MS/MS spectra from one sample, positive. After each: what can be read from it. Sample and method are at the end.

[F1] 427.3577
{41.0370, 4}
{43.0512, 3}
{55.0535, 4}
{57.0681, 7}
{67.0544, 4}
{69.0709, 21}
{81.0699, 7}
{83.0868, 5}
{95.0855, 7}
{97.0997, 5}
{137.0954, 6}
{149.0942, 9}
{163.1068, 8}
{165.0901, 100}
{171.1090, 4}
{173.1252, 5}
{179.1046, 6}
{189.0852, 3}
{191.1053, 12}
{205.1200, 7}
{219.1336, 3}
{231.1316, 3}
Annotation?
Tentative composition C29H47O2+. Another ion of the same compound would help confirm this. tR 165 s.
Annotated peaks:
  55.0535 C4H7+
  81.0699 C6H9+
  95.0855 C7H11+
  137.0954 C9H13O+
  165.0901 C10H13O2+
  191.1053 C12H15O2+

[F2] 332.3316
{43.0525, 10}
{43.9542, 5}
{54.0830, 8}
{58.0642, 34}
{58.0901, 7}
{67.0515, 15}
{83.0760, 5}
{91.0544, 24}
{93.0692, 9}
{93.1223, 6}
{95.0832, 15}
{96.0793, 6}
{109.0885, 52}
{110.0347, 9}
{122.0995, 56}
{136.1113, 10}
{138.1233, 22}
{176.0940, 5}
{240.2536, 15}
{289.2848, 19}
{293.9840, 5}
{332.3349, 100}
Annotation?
Fragments with one fitting formula: 136.1113 C9H14N+, 93.0692 C7H9+, 91.0544 C7H7+. Possible markers: 91.0544 (benzyl or tropylium). No formula scored well. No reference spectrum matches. tR 177 s.

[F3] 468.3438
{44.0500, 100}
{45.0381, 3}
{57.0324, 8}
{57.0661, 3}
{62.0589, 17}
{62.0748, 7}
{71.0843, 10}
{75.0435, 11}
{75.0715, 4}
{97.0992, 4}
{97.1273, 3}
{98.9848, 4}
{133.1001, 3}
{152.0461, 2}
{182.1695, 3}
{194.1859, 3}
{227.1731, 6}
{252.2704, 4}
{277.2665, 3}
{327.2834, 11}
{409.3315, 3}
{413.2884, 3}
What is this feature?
Fragments with one fitting formula: 75.0435 C3H7O2+, 44.0500 C2H6N+. Candidate ion formulas, none certain: C25H46N3O5+ 0.08. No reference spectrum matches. tR 167 s.

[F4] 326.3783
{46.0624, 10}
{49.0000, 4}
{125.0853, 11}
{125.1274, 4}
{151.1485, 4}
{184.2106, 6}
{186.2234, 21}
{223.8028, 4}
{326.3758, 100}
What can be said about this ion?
Tentative composition C22H48N+. tR 179 s.

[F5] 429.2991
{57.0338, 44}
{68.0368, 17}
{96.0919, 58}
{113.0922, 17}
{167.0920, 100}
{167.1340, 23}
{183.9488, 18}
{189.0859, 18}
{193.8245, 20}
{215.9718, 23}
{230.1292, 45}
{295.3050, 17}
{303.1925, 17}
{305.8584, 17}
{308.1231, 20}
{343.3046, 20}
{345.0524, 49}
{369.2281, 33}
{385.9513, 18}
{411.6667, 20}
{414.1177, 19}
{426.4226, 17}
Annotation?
Fragments with one fitting formula: 167.0920 C7H11N4O+, 57.0338 C3H5O+. No formula scored well. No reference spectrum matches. tR 171 s.

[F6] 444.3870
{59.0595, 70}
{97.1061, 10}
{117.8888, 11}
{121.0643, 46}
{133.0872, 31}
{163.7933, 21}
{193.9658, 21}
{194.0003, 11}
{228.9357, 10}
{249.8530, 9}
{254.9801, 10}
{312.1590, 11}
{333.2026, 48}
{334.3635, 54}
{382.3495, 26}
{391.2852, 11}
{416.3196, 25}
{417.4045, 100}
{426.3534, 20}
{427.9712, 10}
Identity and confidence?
Fragments with one fitting formula: 121.0643 C8H9O+, 59.0595 C2H7N2+. No formula scored well. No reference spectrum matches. tR 178 s.

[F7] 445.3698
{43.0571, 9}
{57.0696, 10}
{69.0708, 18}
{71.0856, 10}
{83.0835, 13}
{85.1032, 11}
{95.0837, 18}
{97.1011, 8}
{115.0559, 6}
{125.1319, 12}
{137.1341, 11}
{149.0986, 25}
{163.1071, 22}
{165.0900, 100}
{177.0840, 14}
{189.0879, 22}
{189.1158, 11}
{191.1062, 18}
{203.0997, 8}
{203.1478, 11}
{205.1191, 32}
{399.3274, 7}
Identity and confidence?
Ion C29H49O3+, likely [M+H]+ of C29H48O3; structure open. Some main peaks are unassigned, so the spectrum may be mixed. tR 173 s.

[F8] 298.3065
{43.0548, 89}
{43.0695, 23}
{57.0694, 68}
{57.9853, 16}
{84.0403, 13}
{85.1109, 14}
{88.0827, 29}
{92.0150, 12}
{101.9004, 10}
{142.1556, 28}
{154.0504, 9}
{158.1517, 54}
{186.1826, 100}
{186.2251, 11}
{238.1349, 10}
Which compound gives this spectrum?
Fragments with one fitting formula: 57.0694 C4H9+, 43.0548 C3H7+. No formula scored well. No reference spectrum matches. tR 178 s.

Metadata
Sample origin: Canis lupus familiaris
Study design: Primary metabolites were profiled in dog gastrointestinal tract contents from four sites: duodenum, ileum, colon and rectum. Samples came from six dogs euthanized for unrelated reasons.
Material: ileum contents (pooled)
Method: LC-QTOF CSH column, positive mode, MS/MS
Project: Metabolomics Workbench ST000328 - GNPS - Primary metabolites at different points along dog gastrointestinal tract (CSH chromatography)
